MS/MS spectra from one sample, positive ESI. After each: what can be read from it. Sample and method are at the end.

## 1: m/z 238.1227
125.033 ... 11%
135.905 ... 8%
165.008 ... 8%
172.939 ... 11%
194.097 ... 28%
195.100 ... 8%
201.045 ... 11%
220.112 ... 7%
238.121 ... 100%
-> Best ion formula, uncertain: C16H16NO+. RT 128 s.

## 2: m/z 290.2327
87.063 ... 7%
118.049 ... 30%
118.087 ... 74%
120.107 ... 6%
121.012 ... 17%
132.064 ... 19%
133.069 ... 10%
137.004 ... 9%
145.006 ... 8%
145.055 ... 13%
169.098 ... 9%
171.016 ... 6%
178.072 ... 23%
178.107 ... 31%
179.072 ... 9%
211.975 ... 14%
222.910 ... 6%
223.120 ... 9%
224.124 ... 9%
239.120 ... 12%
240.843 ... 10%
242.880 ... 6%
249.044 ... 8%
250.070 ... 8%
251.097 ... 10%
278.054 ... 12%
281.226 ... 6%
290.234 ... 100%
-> Ion C15H32NO4+, likely [M+H]+ of C15H31NO4; structure open. RT 158 s.

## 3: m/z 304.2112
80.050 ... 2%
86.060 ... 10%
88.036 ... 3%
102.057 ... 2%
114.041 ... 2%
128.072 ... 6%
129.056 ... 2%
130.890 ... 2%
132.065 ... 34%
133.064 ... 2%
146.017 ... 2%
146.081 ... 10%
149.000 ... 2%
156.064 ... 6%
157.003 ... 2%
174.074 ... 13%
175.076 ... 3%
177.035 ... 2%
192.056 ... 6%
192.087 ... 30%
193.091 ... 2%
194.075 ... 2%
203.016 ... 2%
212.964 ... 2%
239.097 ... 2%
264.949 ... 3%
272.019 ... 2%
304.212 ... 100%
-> No confident formula. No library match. RT 162 s.

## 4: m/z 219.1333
82.004 ... 2% = C4H2O2+•
84.079 ... 7% = C5H10N+
113.062 ... 1%
114.087 ... 2%
116.000 ... 1%
130.082 ... 4%
142.087 ... 10% = C7H12NO2+ loss of C2H7NO2
155.116 ... 1%
156.100 ... 11% = C8H14NO2+ loss of CH5NO2
157.107 ... 2%
158.929 ... 1%
159.113 ... 3% = C7H15N2O2+ loss of C2H4O2
162.009 ... 2%
162.080 ... 3%
164.992 ... 1%
168.919 ... 1%
171.946 ... 2%
174.113 ... 1% = C8H16NO3+ loss of CH3NO
176.954 ... 2%
177.012 ... 3%
179.102 ... 2% = C6H15N2O4+ loss of C3H4
193.028 ... 1%
194.996 ... 3%
196.124 ... 2%
197.009 ... 2%
201.130 ... 2%
202.106 ... 5% = C9H16NO4+ loss of NH3
219.133 ... 100% = C9H19N2O4+ (precursor)
-> Ion C9H19N2O4+, likely [M+H]+ of C9H18N2O4; structure open. RT 147 s.
Possible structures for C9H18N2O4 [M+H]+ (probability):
- N(6)-(2-carboxyethyl)lysine, NC(CCCCNCCC(=O)O)C(=O)O: 0.14
- not listed: 0.86

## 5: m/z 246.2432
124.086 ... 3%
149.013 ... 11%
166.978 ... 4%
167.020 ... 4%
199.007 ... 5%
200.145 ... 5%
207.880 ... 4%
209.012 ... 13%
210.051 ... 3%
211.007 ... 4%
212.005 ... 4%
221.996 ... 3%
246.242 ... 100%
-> Best ion formula, uncertain: C14H32NO2+. A better scan would help confirm this. RT 166 s.

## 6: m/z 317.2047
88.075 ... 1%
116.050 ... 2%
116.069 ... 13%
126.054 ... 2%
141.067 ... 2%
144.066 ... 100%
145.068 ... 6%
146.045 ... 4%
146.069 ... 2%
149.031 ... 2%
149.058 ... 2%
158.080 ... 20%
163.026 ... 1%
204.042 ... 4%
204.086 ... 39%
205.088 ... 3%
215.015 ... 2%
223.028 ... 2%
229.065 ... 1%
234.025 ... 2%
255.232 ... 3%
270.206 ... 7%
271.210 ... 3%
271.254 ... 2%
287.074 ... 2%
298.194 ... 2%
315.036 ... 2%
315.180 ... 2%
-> Tentative formulas, best first: C15H29N2O5+ 0.10. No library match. RT 158 s.

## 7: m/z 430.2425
81.069 ... 2% = C6H9+
99.048 ... 1%
110.072 ... 1%
115.039 ... 2% = C5H7O3+ from *C(=O)CCC(=O)OC
116.071 ... 1%
123.117 ... 7% = C9H15+
124.119 ... 1%
142.119 ... 1%
149.966 ... 2% = C2NO7+
159.064 ... 1%
160.068 ... 1%
176.091 ... 2% = C7H14NO4+
190.994 ... 1%
216.124 ... 32% = C10H18NO4+
217.126 ... 6%
242.138 ... 3% = C12H20NO4+
255.087 ... 1%
296.903 ... 1%
298.206 ... 2%
303.960 ... 1%
325.967 ... 1%
355.207 ... 1%
392.963 ... 1%
395.365 ... 1%
427.926 ... 1%
427.985 ... 1%
428.206 ... 1%
430.244 ... 100% = C21H36NO8+ (precursor)
-> Likely COC(=O)CCC(=O)OCCN1C(C)(C)CC(OC(=O)CCC(=O)OC)CC1(C)C (C21H35NO8, [M+H]+). RT 135 s.
Possible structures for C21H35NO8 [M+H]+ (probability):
- COC(=O)CCC(=O)OCCN1C(C)(C)CC(OC(=O)CCC(=O)OC)CC1(C)C: 0.74
- not listed: 0.26

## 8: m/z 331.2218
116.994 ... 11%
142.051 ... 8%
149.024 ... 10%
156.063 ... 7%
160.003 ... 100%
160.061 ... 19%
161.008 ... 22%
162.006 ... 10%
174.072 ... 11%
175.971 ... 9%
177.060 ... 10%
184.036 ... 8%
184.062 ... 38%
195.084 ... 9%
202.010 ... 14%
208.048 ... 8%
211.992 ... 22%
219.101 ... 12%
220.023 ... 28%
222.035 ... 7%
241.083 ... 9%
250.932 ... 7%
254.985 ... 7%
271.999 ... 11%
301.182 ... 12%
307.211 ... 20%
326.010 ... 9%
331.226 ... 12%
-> Best ion formula, uncertain: C16H31N2O5+. A better scan would help confirm this. Some main peaks are unassigned, so the spectrum may be mixed. RT 161 s.

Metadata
Sample origin: Mus musculus
MS platform: Bruker impact HD (Q-TOF)
Study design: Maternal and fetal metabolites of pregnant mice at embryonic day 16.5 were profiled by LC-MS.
Time: embryonic day 16.5
Data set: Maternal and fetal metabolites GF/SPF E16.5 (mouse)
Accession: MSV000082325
